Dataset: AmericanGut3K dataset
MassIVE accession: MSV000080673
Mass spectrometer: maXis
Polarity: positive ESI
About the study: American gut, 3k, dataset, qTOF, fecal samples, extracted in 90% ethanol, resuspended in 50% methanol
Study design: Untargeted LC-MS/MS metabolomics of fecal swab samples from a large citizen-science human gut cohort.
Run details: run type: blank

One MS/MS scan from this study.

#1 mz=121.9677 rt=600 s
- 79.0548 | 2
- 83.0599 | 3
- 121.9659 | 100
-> Likely inorganic or metal-containing ion. This scan alone may not settle the call.
